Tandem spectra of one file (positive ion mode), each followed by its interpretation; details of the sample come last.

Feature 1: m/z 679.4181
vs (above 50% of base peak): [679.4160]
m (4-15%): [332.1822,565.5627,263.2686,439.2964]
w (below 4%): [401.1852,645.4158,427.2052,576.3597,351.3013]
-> Tentatively CC(C)(C)c1cc(CCC(=O)OCC(CO)(CO)COC(=O)CCc2cc(C(C)(C)C)c(O)c(C(C)(C)C)c2)cc(C(C)(C)C)c1O (C39H60O8, [M+Na]+). Another ion of the same compound would help confirm this. Retention time: 2.8 min.
Assigned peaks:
- m/z 679.4160 C39H60NaO8+ (precursor)
- m/z 439.2964 C30H40NaO+
- m/z 427.2052 C23H32NaO6+

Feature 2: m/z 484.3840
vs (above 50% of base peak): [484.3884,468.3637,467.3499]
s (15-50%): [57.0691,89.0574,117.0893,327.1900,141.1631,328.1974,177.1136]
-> By mass alone: 141.1631 C10H21+, 57.0691 C4H9+. Retention time: 2.4 min.

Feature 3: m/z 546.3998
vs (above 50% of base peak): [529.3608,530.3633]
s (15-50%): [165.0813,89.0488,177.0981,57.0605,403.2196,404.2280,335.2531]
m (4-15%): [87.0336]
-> Ion formula C29H56NO8+; adduct and structure open. This scan alone may not settle the call. Retention time: 2.6 min.

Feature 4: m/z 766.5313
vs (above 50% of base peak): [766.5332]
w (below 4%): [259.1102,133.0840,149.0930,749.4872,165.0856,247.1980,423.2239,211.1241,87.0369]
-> Ion formula probably C39H76NO13+. This scan alone may not settle the call. Retention time: 2.5 min.

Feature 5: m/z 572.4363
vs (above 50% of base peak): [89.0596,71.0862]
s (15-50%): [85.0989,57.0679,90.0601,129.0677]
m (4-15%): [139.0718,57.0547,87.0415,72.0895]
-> [M+NH4]+ of C28H58O10; a weak lead is CCCCCCCCCCOCCOCCOCCOCCOCCOCCOCCOCCOCCO or something close to it. Retention time: 2.4 min.

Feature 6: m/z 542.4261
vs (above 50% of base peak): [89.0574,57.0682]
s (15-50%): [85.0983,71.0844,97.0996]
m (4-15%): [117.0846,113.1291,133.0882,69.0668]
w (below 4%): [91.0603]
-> Ion formula C27H60NO9+; adduct and structure open. This scan alone may not settle the call. Much of the strong signal is not assigned to this ion. Retention time: 2.5 min.

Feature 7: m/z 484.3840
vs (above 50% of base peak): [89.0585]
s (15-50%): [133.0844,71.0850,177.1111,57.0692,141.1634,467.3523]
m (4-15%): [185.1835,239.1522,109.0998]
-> [M+NH4]+ of C24H50O8; a weak lead is CCCCCCCCCCOCCOCCOCCOCCOCCOCCOCCO or something close to it. Class: Organooxygen compounds. Retention time: 2.4 min.
Candidates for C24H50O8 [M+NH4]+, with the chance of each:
- CCCCCCCCCCOCCOCCOCCOCCOCCOCCOCCO (64%)
- not listed (36%)
Assigned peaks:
- m/z 467.3523 C24H51O8+ (loss of NH3)
- m/z 177.1111 C8H17O4+
- m/z 141.1634 C10H21+
- m/z 133.0844 C6H13O3+
- m/z 109.0998 C8H13+
- m/z 89.0585 C4H9O2+
- m/z 71.0850 C5H11+
- m/z 57.0692 C4H9+

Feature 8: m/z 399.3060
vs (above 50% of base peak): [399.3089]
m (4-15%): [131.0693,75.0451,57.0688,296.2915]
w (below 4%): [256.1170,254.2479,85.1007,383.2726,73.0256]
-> Ion formula probably C23H43O5+. The call may need more than this one scan. Retention time: 2.7 min.

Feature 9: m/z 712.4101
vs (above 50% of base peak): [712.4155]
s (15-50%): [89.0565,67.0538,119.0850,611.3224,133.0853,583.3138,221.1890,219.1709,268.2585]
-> Unassigned. Retention time: 2.7 min.

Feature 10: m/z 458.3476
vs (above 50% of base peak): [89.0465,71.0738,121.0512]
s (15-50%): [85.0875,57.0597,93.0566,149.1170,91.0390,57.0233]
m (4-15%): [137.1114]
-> Ion formula probably C25H48NO6+. Another ion of the same compound would help confirm this. Retention time: 2.6 min.
Assigned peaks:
- m/z 149.1170 C7H17O3+
- m/z 91.0390 C3H7O3+

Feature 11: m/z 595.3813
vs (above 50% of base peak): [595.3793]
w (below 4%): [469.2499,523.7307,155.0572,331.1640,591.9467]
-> Ion formula probably C31H56NaO9+. Another ion of the same compound would help confirm this. Retention time: 2.5 min.

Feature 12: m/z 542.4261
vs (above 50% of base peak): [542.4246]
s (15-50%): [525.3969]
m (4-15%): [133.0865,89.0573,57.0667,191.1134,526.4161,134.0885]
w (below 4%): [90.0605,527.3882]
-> Ion formula C27H60NO9+; adduct and structure open. This scan alone may not settle the call. Retention time: 2.5 min.
Assigned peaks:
- m/z 542.4246 C27H60NO9+ (precursor)
- m/z 525.3969 C27H57O9+ (loss of NH3)
- m/z 133.0865 C6H13O3+

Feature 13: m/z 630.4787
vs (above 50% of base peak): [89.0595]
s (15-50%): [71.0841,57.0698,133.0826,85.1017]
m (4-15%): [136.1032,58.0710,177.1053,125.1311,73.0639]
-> [M+NH4]+ of C31H64O11; a weak lead is CCCCCCCCCCCOCCOCCOCCOCCOCCOCCOCCOCCOCCOCCO or something close to it. Class: Organooxygen compounds. Retention time: 2.4 min.
Candidates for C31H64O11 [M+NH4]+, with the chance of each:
- CCCCCCCCCCCOCCOCCOCCOCCOCCOCCOCCOCCOCCOCCO (57%)
- not listed (43%)
Assigned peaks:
- m/z 125.1311 C9H17+
- m/z 89.0595 C4H9O2+
- m/z 85.1017 C6H13+
- m/z 73.0639 C4H9O+
- m/z 71.0841 C5H11+
- m/z 57.0698 C4H9+

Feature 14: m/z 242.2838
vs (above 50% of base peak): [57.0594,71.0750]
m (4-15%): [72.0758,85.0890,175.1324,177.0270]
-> Ion formula C16H36N+; adduct and structure open. This scan alone may not settle the call. Much of the strong signal is not assigned to this ion. Retention time: 2.6 min.

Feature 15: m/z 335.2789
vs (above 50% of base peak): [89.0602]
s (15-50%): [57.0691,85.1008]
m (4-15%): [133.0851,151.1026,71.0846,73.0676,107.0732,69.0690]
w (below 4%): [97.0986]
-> [M+H]+ of C18H38O5; a weak lead is 2-[2-[2-(2-decoxyethoxy)ethoxy]ethoxy]ethanol, CCCCCCCCCCOCCOCCOCCOCCO or something close to it. Class: Organooxygen compounds. Retention time: 2.4 min.
Candidates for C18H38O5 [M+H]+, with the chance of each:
- 2-[2-[2-(2-decoxyethoxy)ethoxy]ethoxy]ethanol, CCCCCCCCCCOCCOCCOCCOCCO (68%)
- not listed (32%)
Assigned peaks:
- m/z 85.1008 C6H13+
- m/z 71.0846 C5H11+
- m/z 69.0690 C5H9+
- m/z 57.0691 C4H9+

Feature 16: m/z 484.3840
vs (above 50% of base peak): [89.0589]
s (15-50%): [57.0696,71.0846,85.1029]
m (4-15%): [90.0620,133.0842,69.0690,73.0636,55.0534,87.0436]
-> [M+NH4]+ of C24H50O8; a weak lead is CCCCCCCCCCOCCOCCOCCOCCOCCOCCOCCO or something close to it. Class: Organooxygen compounds. Retention time: 2.4 min.
Candidates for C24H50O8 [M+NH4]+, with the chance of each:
- CCCCCCCCCCOCCOCCOCCOCCOCCOCCOCCO (60%)
- CC(C)CCCCCCCOCCOCCOCCOCCOCCOCCOCCO (3%)
- not listed (37%)
Assigned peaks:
- m/z 133.0842 C6H13O3+
- m/z 89.0589 C4H9O2+
- m/z 87.0436 C4H7O2+
- m/z 73.0636 C4H9O+
- m/z 71.0846 C5H11+
- m/z 69.0690 C5H9+
- m/z 57.0696 C4H9+
- m/z 55.0534 C4H7+

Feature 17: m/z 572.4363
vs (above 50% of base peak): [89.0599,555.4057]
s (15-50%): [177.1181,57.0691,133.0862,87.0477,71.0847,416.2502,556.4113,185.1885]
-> Ion formula probably C28H62NO10+. Retention time: 2.4 min.
Candidates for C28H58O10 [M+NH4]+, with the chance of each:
- CCCCCCCCCCOCCOCCOCCOCCOCCOCCOCCOCCOCCO (30%)
- not listed (70%)
Assigned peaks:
- m/z 555.4057 C28H59O10+ (loss of NH3)
- m/z 416.2502 C17H38NO10+ (loss of C11H24)
- m/z 185.1885 C12H25O+
- m/z 133.0862 C6H13O3+
- m/z 89.0599 C4H9O2+
- m/z 71.0847 C5H11+
- m/z 57.0691 C4H9+

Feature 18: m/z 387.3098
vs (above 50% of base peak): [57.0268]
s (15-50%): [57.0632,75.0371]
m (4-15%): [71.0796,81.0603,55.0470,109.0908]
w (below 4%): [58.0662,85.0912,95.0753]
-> Ion formula C22H43O5+; adduct and structure open. This scan alone may not settle the call. Much of the strong signal is not assigned to this ion. Retention time: 2.6 min.

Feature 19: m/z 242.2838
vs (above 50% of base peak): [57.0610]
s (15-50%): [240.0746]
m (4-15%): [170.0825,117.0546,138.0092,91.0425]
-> Ion formula probably C16H36N+. Much of the strong signal is not assigned to this ion. Retention time: 2.6 min.

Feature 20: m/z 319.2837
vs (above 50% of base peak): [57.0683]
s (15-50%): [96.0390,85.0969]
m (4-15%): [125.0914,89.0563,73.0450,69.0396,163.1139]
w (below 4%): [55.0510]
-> [M+H]+ of C18H38O4; a weak lead is Triethylene Glycol Monododecyl Ether, CCCCCCCCCCCCOCCOCCOCCO or something close to it. Retention time: 2.7 min.
Candidates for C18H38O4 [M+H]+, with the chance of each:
- Triethylene Glycol Monododecyl Ether, CCCCCCCCCCCCOCCOCCOCCO (57%)
- not listed (43%)
Assigned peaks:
- m/z 57.0683 C4H9+

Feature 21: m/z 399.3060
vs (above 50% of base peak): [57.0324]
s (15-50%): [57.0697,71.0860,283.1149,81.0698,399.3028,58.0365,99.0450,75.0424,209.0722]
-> By mass alone: 99.0450 C5H7O2+, 81.0698 C6H9+, 75.0424 C3H7O2+, 71.0860 C5H11+, 57.0697 C4H9+, 57.0324 C3H5O+. Retention time: 2.7 min.

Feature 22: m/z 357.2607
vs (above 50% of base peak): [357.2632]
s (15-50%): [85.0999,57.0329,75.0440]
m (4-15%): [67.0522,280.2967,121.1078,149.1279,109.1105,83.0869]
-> Likely formula C20H36O5 ([M+H]+, ion C20H37O5+). This scan alone may not settle the call. Retention time: 2.4 min.
Assigned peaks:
- m/z 357.2632 C20H37O5+ (precursor)
- m/z 85.0999 C6H13+
- m/z 83.0869 C6H11+
- m/z 75.0440 C3H7O2+
- m/z 57.0329 C3H5O+

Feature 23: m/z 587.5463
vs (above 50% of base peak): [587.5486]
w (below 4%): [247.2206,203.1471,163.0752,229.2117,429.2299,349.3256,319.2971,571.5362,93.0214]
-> Ion formula C36H72N2NaO2+; adduct and structure open. Another ion of the same compound would help confirm this. Retention time: 2.8 min.

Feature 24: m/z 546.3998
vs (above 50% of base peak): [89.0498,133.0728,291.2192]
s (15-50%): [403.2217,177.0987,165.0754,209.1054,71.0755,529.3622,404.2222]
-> Ion formula C29H56NO8+; adduct and structure open. This scan alone may not settle the call. Retention time: 2.6 min.

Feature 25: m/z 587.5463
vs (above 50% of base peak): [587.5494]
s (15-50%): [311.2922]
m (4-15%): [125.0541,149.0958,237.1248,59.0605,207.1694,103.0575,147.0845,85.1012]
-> Ion formula C36H72N2NaO2+; adduct and structure open. Another ion of the same compound would help confirm this. Retention time: 2.8 min.

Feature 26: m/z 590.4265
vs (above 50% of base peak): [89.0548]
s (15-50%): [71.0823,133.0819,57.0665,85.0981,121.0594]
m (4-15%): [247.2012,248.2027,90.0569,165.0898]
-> Likely formula C31H56O9 ([M+NH4]+, ion C31H60NO9+). Much of the strong signal is not assigned to this ion. Retention time: 2.5 min.

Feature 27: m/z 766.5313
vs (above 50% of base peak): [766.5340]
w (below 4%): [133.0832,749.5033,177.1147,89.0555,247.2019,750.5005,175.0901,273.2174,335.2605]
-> Ion formula probably C39H76NO13+. Retention time: 2.5 min.

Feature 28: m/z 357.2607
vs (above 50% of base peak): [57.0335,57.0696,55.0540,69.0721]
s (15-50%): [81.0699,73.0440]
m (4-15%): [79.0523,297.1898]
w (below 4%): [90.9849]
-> [M+Na]+ of C18H38O5; a weak lead is 2-[2-[2-(2-decoxyethoxy)ethoxy]ethoxy]ethanol, CCCCCCCCCCOCCOCCOCCOCCO or something close to it. Class: Organooxygen compounds. Another ion of the same compound would help confirm this. Retention time: 2.4 min.
Assigned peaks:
- m/z 81.0699 C6H9+
- m/z 57.0696 C4H9+
- m/z 57.0335 C3H5O+
- m/z 55.0540 C4H7+

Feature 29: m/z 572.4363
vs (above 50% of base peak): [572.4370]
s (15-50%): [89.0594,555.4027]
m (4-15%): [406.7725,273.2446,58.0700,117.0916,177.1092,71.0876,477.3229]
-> Ion formula C28H62NO10+; adduct and structure open. This scan alone may not settle the call. Retention time: 2.4 min.
Assigned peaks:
- m/z 572.4370 C28H62NO10+ (precursor)
- m/z 555.4027 C28H59O10+ (loss of NH3)
- m/z 117.0916 C6H13O2+
- m/z 89.0594 C4H9O2+

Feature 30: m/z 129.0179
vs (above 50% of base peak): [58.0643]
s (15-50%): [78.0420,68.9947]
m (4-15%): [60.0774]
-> Ion formula C5H5O4+; adduct and structure open. This scan alone may not settle the call. Much of the strong signal is not assigned to this ion. Retention time: 2.7 min.

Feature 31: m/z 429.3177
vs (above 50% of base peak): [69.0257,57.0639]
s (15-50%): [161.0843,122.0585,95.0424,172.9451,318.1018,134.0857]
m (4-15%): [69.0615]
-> Ion formula probably C22H46NaO6+. Another ion of the same compound would help confirm this. Much of the strong signal is not assigned to this ion. Retention time: 2.6 min.

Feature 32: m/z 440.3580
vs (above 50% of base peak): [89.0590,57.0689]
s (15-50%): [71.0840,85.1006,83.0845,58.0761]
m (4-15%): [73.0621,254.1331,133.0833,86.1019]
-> [M+NH4]+ of C22H46O7; a weak lead is CCCCCCCCCCOCCOCCOCCOCCOCCOCCO or something close to it. Class: Organooxygen compounds. Retention time: 2.4 min.
Candidates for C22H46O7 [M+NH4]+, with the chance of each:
- CCCCCCCCCCOCCOCCOCCOCCOCCOCCO (51%)
- CC(C)CCCCCCCOCCOCCOCCOCCOCCOCCO (5%)
- not listed (44%)
Assigned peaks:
- m/z 89.0590 C4H9O2+
- m/z 85.1006 C6H13+
- m/z 83.0845 C6H11+
- m/z 71.0840 C5H11+
- m/z 57.0689 C4H9+

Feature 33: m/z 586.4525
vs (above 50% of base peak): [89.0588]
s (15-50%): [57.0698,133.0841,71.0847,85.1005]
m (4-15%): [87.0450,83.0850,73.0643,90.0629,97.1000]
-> [M+NH4]+ of C29H60O10; a weak lead is CCCCCCCCCCCOCCOCCOCCOCCOCCOCCOCCOCCOCCO or something close to it. Class: Organooxygen compounds. Retention time: 2.4 min.
Candidates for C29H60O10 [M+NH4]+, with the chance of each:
- CCCCCCCCCCCOCCOCCOCCOCCOCCOCCOCCOCCOCCO (50%)
- not listed (50%)
Assigned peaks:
- m/z 133.0841 C6H13O3+
- m/z 97.1000 C7H13+
- m/z 89.0588 C4H9O2+
- m/z 87.0450 C4H7O2+
- m/z 85.1005 C6H13+
- m/z 83.0850 C6H11+
- m/z 73.0643 C4H9O+
- m/z 71.0847 C5H11+
- m/z 57.0698 C4H9+

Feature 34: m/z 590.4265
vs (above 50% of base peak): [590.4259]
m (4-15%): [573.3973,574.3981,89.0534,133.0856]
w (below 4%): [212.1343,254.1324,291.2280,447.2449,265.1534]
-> Ion formula C31H60NO9+; adduct and structure open. This scan alone may not settle the call. Retention time: 2.5 min.
Assigned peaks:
- m/z 590.4259 C31H60NO9+ (precursor)
- m/z 574.3981 C30H56NO9+ (loss of CH4)
- m/z 573.3973 C31H57O9+ (loss of NH3)
- m/z 291.2280 C19H31O2+

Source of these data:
Organism or sample type: Antarctic bacteria
Instrument: Agilent QTOF
Study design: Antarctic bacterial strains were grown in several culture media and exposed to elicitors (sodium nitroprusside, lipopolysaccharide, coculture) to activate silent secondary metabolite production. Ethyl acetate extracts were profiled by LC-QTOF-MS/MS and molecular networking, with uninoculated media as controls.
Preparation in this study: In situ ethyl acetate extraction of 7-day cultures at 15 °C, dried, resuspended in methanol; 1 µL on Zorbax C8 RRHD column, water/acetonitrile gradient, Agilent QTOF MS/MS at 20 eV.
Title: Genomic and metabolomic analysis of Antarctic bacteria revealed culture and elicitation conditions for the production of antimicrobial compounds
Tags: Metabolome, Antarctic, Bacteria
